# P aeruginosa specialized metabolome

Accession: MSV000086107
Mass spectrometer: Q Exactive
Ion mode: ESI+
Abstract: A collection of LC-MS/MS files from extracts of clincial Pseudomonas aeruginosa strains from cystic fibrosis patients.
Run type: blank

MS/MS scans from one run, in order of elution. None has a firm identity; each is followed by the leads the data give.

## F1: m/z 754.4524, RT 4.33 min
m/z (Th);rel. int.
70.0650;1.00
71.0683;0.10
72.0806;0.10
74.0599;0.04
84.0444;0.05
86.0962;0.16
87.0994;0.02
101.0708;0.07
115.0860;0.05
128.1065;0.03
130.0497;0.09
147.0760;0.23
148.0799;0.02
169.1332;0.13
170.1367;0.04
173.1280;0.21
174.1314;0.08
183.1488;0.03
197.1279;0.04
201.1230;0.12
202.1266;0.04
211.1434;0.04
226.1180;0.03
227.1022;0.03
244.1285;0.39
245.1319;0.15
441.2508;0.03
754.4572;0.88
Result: Fragments with one fitting formula: 173.1280 C8H17N2O2+, 169.1332 C9H17N2O+, 147.0760 C5H11N2O3+, 86.0962 C5H12N+, 70.0650 C4H8N+. No confident formula. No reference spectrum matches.

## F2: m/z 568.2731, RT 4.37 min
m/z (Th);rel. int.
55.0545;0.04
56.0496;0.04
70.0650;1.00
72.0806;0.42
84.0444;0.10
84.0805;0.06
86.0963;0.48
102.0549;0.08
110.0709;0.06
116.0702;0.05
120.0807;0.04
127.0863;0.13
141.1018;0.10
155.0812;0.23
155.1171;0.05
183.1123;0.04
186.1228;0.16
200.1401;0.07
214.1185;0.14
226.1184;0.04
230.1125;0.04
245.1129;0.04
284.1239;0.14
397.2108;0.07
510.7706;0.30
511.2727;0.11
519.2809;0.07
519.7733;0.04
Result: Best ion formula, uncertain: C24H38N7O9+. This ion alone may not settle the call. Estimated probability 0.60.

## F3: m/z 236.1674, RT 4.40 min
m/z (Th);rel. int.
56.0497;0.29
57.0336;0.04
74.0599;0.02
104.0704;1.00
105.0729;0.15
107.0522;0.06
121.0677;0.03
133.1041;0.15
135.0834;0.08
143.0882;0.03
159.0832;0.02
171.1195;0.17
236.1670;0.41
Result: Fragments with one fitting formula: 104.0704 C4H10NO2+. Candidate ion formulas, none certain: C11H26NO2S+ 0.40. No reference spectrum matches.

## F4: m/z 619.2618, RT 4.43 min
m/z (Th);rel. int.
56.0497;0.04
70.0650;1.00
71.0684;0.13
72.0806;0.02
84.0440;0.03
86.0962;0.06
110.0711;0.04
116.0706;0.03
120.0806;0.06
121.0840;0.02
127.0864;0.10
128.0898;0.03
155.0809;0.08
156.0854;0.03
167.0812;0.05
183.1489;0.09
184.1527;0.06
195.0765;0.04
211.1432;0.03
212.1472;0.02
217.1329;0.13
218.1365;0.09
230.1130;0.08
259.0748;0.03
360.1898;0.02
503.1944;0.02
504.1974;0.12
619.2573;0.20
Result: Best ion formula, uncertain: C29H40N5O8S+. The selected precursor is its M+1 isotope peak. Estimated probability 0.70.

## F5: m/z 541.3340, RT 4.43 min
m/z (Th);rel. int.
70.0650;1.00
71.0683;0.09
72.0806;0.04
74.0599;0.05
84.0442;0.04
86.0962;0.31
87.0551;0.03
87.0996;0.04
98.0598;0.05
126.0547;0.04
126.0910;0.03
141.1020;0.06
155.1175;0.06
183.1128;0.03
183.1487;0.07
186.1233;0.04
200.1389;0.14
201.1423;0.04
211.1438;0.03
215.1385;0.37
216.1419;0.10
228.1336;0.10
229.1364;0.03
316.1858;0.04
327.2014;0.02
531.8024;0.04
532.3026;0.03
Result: Best ion formula, uncertain: C25H45N6O7+. This scan alone may not settle the call. Estimated probability 0.65.

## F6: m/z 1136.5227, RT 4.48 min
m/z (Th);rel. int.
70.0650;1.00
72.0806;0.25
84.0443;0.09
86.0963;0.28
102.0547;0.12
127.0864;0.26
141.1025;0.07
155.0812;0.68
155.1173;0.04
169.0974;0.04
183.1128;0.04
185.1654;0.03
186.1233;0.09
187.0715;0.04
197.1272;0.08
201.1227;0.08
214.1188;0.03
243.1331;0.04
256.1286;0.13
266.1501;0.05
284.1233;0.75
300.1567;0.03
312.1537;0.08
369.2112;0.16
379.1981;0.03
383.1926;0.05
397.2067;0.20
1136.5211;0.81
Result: Fragments with one fitting formula: 155.0812 C7H11N2O2+, 127.0864 C6H11N2O+, 86.0963 C5H12N+, 72.0806 C4H10N+, 70.0650 C4H8N+. No confident formula. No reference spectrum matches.

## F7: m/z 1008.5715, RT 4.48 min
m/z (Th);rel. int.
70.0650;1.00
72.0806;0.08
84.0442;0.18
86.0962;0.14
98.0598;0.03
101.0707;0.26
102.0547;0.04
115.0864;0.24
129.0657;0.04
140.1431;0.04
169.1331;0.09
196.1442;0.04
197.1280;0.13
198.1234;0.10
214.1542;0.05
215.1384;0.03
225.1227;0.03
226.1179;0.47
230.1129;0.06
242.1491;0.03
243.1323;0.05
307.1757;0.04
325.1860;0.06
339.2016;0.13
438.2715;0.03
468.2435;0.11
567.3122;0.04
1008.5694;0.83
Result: Peaks explained: 226.1179 C10H16N3O3+, 115.0864 C5H11N2O+, 101.0707 C4H9N2O+, 86.0962 C5H12N+, 84.0442 C4H6NO+, 70.0650 C4H8N+. C46H78N11O14+; most likely C46H77N11O14 as [M+H]+. No structure assigned. Estimated probability 0.88.
Chance of each structure for C46H77N11O14 [M+H]+: CCC(C)C(NC(=O)C(CCC(=O)O)NC(=O)C(CC(C)C)NC(=O)C(CCC(N)=O)NC(=O)C1CCCN1C(=O)C(N)C(C)C)C(=O)NC(C(=O)N1CCCC1C(=O)NC(CC(N)=O)C(=O)O)C(C)C 0.27 | not listed 0.73

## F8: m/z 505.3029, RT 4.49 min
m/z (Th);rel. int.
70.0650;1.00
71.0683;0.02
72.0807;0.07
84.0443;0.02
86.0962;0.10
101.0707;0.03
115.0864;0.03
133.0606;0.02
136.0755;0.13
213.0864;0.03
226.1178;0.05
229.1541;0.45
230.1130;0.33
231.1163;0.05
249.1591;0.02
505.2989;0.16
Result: [M+H]+ of C26H40N4O6; a weak lead is CCC(C)C(NC(=O)C1CCCN1C(=O)C(NC(=O)C(N)Cc1ccc(O)cc1)C(C)CC)C(=O)O or something close to it. This scan alone may not settle the call. Estimated probability 0.52.

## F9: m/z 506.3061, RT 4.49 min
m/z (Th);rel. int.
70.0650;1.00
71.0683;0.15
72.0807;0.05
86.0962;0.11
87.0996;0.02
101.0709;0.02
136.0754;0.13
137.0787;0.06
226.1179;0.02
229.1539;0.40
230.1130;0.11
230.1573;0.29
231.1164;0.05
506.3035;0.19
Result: Best ion formula, uncertain: C26H41N4O6+. The selected precursor is its M+1 isotope peak. Estimated probability 0.75.

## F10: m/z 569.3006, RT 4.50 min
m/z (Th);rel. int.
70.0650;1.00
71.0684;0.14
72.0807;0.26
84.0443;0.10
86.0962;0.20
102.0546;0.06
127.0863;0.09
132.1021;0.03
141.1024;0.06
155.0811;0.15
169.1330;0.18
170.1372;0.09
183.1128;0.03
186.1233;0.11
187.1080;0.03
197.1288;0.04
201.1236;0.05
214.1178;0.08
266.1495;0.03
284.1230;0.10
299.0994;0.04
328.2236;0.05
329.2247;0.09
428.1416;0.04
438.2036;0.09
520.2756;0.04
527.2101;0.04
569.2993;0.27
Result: C26H42N5O9+; most likely C26H41N5O9 as [M+H]+. No structure assigned. Class: Polypeptides. The selected precursor is its M+1 isotope peak. Estimated probability 0.87.

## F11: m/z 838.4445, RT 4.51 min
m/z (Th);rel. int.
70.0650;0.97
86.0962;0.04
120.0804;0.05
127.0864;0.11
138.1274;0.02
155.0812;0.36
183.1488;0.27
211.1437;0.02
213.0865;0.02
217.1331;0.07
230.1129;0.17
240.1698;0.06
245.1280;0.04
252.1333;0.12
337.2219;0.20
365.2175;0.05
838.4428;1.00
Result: Fragments: 155.0812 C7H11N2O2+, 70.0650 C4H8N+. [M+H]+ of C41H59N9O10; a weak lead is CCC(C)C(NC(=O)C1CCCN1C(=O)CNC(=O)C1CCCN1C(=O)C(Cc1ccccc1)NC(=O)C1CCCN1)C(=O)N1CCCC1C(=O)NC(CC(N)=O)C(=O)O or something close to it. Class: Peptidomimetics. Estimated probability 0.51.
Chance of each structure for C41H59N9O10 [M+H]+: CCC(C)C(NC(=O)C1CCCN1C(=O)CNC(=O)C1CCCN1C(=O)C(Cc1ccccc1)NC(=O)C1CCCN1)C(=O)N1CCCC1C(=O)NC(CC(N)=O)C(=O)O 0.42 | CC(C)CC(NC(=O)C1CCCN1C(=O)CNC(=O)C1CCCN1C(=O)C(Cc1ccccc1)NC(=O)C1CCCN1)C(=O)N1CCCC1C(=O)NC(CC(N)=O)C(=O)O (in silico) 0.03 | not listed 0.55

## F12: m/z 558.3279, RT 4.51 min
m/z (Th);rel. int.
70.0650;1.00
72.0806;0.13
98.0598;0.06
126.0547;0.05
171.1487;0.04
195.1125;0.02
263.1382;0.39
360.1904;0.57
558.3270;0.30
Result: [M+H]+ of C29H43N5O6; probably CC(C)C(N)C(=O)NC(C(=O)N1CCCC1C(=O)N1CCCC1C(=O)NC(Cc1ccccc1)C(=O)O)C(C)C or a near isomer. Class: Polypeptides. Estimated probability 0.78.
Chance of each structure for C29H43N5O6 [M+H]+: CC(C)C(N)C(=O)NC(C(=O)N1CCCC1C(=O)N1CCCC1C(=O)NC(Cc1ccccc1)C(=O)O)C(C)C 0.78 | not listed 0.22

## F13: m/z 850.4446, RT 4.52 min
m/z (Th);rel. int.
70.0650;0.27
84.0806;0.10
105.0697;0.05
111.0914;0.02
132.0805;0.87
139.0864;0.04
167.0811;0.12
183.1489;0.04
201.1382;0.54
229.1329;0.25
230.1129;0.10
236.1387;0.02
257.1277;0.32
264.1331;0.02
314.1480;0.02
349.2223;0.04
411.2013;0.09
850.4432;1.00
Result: Main product ions: 201.1382 C13H17N2+, 132.0805 C9H10N+. Best ion formula, uncertain: C42H60N9O10+. Estimated probability 0.51.

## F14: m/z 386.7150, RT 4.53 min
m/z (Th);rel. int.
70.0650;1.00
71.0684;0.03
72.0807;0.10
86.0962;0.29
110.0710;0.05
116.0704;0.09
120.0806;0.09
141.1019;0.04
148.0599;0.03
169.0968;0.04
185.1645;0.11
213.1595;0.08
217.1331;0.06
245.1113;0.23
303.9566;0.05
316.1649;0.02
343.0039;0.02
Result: Fragments with one fitting formula: 120.0806 C8H10N+, 116.0704 C5H10NO2+, 86.0962 C5H12N+, 72.0807 C4H10N+, 70.0650 C4H8N+. No confident formula. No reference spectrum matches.

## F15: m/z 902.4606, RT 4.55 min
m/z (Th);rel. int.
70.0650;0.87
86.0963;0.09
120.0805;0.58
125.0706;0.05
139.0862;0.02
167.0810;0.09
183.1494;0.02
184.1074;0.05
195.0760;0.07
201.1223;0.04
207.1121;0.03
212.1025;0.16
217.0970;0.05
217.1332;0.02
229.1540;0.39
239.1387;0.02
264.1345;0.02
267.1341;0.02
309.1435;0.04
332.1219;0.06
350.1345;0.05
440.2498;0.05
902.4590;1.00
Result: Fragment formulas: 229.1540 C11H21N2O3+, 212.1025 C9H14N3O3+, 120.0805 C8H10N+, 70.0650 C4H8N+. [M+H]+ of C42H63N9O13; a weak lead is CCC(C)C(NC(=O)C1CCCN1C(=O)C(CC(N)=O)NC(=O)C1CCCN1C(=O)C(NC(=O)C(CC(=O)O)NC(=O)C(CO)NC(=O)C(N)Cc1ccccc1)C(C)CC)C(=O)O or something close to it. Class: Peptidomimetics. Estimated probability 0.51.
Chance of each structure for C42H63N9O13 [M+H]+: CCC(C)C(NC(=O)C1CCCN1C(=O)C(CC(N)=O)NC(=O)C1CCCN1C(=O)C(NC(=O)C(CC(=O)O)NC(=O)C(CO)NC(=O)C(N)Cc1ccccc1)C(C)CC)C(=O)O 0.28 | CCC(C)C(NC(=O)C(CC(=O)O)NC(=O)C(CO)NC(=O)C(N)Cc1ccccc1)C(=O)N1CCCC1C(=O)NC(CC(N)=O)C(=O)N1CCCC1C(=O)NC(CC(C)C)C(=O)O (in silico) 0.03 | not listed 0.69

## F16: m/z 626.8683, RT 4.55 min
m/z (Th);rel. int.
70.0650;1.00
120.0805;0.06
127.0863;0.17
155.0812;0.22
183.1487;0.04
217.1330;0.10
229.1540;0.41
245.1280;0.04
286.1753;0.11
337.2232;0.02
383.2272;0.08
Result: Fragments with one fitting formula: 155.0812 C7H11N2O2+, 127.0863 C6H11N2O+, 120.0805 C8H10N+, 70.0650 C4H8N+. No confident formula. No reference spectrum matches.

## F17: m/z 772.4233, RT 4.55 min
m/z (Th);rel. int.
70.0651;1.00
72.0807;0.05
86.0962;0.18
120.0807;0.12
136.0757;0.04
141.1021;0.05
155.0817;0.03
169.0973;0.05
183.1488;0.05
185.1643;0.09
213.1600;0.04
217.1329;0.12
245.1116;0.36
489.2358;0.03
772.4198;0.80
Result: Fragments: 217.1329 C13H17N2O+, 86.0962 C5H12N+, 70.0651 C4H8N+. C38H58N7O10+; most likely C38H57N7O10 as [M+H]+. No structure assigned. Class: Polypeptides. Estimated probability 0.88.
Chance of each structure for C38H57N7O10 [M+H]+: CC(C)CC(N)C(=O)NC(C(=O)NC(C)C(=O)N1CCCC1C(=O)NC(Cc1ccccc1)C(=O)N1CCCC1C(=O)NC(CCC(=O)O)C(=O)O)C(C)C (in silico) 0.13 | not listed 0.87

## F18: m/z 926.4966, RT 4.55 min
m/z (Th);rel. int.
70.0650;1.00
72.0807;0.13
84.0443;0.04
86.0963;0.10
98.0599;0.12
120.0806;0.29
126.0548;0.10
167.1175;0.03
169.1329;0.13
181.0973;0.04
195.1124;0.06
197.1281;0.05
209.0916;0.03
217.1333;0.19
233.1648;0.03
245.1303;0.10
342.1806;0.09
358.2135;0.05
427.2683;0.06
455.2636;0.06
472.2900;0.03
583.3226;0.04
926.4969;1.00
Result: Assigned ions: 217.1333 C13H17N2O+, 120.0806 C8H10N+, 70.0650 C4H8N+. [M+H]+ of C45H67N9O12; a weak lead is CCC(C)C(NC(=O)C(Cc1ccccc1)NC(=O)C1CCCN1C(=O)C1CCCN1C(=O)C(N)C(C)C)C(=O)NC(CCC(N)=O)C(=O)N1CCCC1C(=O)NC(CCC(=O)O)C(=O)O or something close to it. Estimated probability 0.52.
Chance of each structure for C45H67N9O12 [M+H]+: CCC(C)C(NC(=O)C(Cc1ccccc1)NC(=O)C1CCCN1C(=O)C1CCCN1C(=O)C(N)C(C)C)C(=O)NC(CCC(N)=O)C(=O)N1CCCC1C(=O)NC(CCC(=O)O)C(=O)O 0.15 | CC(C)CC(NC(=O)C(Cc1ccccc1)NC(=O)C1CCCN1C(=O)C1CCCN1C(=O)C(N)C(C)C)C(=O)NC(CCC(N)=O)C(=O)N1CCCC1C(=O)NC(CCC(=O)O)C(=O)O (in silico) 0.04 | not listed 0.81

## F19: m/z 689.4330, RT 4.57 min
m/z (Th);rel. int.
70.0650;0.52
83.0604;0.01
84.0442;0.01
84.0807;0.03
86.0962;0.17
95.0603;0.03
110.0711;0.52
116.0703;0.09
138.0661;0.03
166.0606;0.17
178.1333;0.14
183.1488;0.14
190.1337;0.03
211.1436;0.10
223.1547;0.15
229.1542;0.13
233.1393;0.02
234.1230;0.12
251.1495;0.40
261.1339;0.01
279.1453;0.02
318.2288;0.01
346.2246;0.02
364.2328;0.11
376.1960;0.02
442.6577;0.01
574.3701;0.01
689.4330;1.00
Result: Assigned ions: 110.0711 C5H8N3+, 70.0650 C4H8N+. [M+H]+ of C34H56N8O7; a weak lead is CC(C)CC(N)C(=O)NC(Cc1cnc[nH]1)C(=O)NC(CC(C)C)C(=O)N1CCCC1C(=O)NC(CC(C)C)C(=O)N1CCCC1C(=O)O or something close to it. Class: Polypeptides. Estimated probability 0.64.
Chance of each structure for C34H56N8O7 [M+H]+: CC(C)CC(N)C(=O)NC(Cc1cnc[nH]1)C(=O)NC(CC(C)C)C(=O)N1CCCC1C(=O)NC(CC(C)C)C(=O)N1CCCC1C(=O)O 0.64 | not listed 0.36
